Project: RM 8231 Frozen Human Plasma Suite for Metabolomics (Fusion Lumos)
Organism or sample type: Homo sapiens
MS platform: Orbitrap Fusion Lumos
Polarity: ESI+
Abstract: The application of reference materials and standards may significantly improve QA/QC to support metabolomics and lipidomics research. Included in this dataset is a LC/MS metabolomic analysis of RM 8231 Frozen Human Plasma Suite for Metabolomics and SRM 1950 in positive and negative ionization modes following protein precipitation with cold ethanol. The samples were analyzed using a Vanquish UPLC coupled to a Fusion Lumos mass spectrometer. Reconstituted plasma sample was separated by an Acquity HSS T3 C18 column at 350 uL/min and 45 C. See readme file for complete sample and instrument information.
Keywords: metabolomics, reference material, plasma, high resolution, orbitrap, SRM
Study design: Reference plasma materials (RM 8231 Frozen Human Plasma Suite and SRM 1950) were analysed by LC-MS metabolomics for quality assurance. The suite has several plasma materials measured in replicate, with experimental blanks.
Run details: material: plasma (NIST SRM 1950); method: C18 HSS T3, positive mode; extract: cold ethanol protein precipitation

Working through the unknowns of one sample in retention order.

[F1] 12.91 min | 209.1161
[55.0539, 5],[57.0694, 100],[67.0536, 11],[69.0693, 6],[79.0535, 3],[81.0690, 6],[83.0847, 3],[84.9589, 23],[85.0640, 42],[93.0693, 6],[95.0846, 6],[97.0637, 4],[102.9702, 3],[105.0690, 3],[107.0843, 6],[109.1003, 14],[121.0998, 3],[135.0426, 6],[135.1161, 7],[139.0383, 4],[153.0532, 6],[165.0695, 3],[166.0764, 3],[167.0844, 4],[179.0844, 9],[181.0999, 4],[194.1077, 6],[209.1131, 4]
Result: Likely formula C12H16O3 ([M+H]+, ion C12H17O3+). Estimated probability 0.82.

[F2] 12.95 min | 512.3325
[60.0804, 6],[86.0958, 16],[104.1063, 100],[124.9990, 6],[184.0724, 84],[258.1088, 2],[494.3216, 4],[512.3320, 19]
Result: Fragments: 184.0724 C5H15NO4P+, 104.1063 C5H14NO+, 86.0958 C5H12N+. A weak lead: LPC 16:0;O, C24H50NO8P, [M+H]+. Estimated probability 0.99.

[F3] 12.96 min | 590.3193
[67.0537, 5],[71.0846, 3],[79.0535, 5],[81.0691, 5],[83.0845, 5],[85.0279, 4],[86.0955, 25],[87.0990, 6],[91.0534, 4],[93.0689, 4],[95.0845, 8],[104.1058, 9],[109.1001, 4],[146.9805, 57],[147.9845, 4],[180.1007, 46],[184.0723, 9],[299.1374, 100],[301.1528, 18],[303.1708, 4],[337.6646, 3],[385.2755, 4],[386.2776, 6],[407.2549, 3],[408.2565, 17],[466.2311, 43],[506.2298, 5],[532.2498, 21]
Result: A weak lead: LPC 22:6, C30H50NO7P, [M+Na]+. This scan alone may not settle the call. Estimated probability 0.56.

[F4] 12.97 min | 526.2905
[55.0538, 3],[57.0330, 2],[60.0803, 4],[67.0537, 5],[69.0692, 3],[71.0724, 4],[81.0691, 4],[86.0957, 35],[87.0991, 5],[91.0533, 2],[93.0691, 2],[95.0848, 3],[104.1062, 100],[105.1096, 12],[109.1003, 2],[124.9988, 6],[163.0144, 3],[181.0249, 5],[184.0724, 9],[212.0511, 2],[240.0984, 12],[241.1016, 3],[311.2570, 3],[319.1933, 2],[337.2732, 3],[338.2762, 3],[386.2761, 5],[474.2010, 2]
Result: Likely formula C27H44NO7P ([M+H]+, ion C27H45NO7P+). This scan alone may not settle the call. Estimated probability 0.73.

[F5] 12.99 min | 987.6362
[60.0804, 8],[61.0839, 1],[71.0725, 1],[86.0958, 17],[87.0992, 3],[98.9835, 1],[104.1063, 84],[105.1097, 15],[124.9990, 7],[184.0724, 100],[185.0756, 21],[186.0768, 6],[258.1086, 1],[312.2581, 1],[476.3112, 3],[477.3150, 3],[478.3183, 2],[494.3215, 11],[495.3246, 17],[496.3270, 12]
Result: Main product ions: 184.0724 C5H15NO4P+, 104.1063 C5H14NO+, 86.0958 C5H12N+. Tentative composition C48H97N2O14P2+. Class: Glycerophospholipids. Estimated probability 0.88.

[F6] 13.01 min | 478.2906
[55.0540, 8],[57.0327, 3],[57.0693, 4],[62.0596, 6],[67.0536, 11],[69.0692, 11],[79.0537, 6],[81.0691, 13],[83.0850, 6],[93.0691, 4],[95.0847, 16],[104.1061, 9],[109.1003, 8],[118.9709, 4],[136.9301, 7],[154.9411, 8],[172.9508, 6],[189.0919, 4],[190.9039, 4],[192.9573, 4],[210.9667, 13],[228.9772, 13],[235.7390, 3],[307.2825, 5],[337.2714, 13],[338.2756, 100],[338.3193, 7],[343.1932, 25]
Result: Assigned ions: 337.2714 C21H37O3+, 95.0847 C7H11+, 81.0691 C6H9+. Tentative composition C23H45NO7P+.

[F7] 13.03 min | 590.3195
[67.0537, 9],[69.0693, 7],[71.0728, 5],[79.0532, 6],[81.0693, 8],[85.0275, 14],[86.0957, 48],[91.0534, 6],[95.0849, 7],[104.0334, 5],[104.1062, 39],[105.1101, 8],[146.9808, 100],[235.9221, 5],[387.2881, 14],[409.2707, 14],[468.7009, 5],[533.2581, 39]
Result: A weak lead: LPC 22:6, C30H50NO7P, [M+Na]+. Estimated probability 0.59.

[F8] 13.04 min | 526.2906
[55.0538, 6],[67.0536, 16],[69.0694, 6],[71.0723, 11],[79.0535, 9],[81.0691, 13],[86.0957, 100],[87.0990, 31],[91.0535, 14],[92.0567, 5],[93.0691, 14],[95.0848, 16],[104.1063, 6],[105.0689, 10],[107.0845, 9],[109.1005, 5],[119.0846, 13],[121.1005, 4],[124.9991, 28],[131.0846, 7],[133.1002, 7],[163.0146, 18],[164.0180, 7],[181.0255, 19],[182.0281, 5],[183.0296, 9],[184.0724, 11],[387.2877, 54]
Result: Likely formula C27H44NO7P ([M+H]+, ion C27H45NO7P+). This scan alone may not settle the call. Estimated probability 0.71.

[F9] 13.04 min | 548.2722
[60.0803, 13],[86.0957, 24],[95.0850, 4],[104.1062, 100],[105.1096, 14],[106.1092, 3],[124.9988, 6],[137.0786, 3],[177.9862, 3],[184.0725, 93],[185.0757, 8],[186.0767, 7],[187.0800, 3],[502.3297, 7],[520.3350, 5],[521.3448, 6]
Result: Tentative composition C27H44NNaO7P+. This scan alone may not settle the call. Estimated probability 0.81.

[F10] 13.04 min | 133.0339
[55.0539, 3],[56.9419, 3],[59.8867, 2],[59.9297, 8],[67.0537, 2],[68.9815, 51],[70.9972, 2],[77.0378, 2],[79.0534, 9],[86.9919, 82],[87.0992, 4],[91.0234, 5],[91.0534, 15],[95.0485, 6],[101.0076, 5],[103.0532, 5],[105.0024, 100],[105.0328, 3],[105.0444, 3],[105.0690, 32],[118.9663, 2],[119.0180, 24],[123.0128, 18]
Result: Reads as magnesium adduct ion (MgC3H9O4+). Estimated probability 0.97.

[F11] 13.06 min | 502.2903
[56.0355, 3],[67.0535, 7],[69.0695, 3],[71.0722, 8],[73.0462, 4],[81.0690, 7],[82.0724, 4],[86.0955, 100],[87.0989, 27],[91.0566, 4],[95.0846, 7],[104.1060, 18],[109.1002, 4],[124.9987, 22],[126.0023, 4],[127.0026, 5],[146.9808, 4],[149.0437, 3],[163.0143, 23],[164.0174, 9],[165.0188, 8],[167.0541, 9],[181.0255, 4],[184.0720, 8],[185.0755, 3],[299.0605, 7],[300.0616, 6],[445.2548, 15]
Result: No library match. No confident formula. Small ions: 104.1060 C5H14NO+, 86.0955 C5H12N+, 81.0690 C6H9+. Possible markers: 104.1060 (choline).

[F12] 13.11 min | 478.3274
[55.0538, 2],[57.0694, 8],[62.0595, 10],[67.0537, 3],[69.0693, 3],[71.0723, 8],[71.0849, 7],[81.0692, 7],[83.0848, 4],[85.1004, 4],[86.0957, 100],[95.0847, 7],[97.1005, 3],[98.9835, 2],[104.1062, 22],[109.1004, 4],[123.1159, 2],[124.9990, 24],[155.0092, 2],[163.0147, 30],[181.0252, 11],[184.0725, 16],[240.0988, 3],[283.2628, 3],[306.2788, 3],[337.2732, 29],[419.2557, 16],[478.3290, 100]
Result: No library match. Formula candidates: C24H49NO6P+ (score 0.45, explains 81%). Small ions: 104.1062 C5H14NO+, 86.0957 C5H12N+, 62.0595 C2H8NO+. Possible markers: 104.1062 (choline).

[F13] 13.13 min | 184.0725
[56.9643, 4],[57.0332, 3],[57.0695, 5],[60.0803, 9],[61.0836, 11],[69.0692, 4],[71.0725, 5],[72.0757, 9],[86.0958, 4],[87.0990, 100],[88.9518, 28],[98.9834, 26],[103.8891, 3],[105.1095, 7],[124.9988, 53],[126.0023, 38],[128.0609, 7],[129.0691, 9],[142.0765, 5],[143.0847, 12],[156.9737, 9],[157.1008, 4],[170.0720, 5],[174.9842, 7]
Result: Assigned ions: 124.9988 C2H6O4P+, 98.9834 H4O4P+, 60.0803 C3H10N+, 57.0695 C4H9+. Ion formula C5H15NO4P+; adduct and structure open. Possibly formed in the source. Much of the strong signal is not assigned to this ion.

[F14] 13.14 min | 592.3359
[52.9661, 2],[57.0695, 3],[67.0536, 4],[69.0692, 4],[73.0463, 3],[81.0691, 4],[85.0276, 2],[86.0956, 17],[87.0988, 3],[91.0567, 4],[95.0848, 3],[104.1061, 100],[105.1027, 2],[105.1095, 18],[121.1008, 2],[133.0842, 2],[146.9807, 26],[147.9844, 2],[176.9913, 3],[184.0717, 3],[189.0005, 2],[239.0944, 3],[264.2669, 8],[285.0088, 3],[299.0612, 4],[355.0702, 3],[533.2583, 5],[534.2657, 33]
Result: Tentative composition C30H52NNaO7P+. Estimated probability 0.59.

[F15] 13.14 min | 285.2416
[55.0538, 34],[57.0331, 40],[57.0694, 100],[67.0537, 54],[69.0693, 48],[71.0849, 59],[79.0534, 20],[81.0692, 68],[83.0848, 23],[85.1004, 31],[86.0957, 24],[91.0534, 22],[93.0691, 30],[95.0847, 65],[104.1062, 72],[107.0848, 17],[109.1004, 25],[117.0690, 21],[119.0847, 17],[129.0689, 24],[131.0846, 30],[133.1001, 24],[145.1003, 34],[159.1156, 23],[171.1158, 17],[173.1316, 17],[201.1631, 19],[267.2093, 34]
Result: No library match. No confident formula. Small ions: 95.0847 C7H11+, 81.0692 C6H9+, 57.0694 C4H9+.
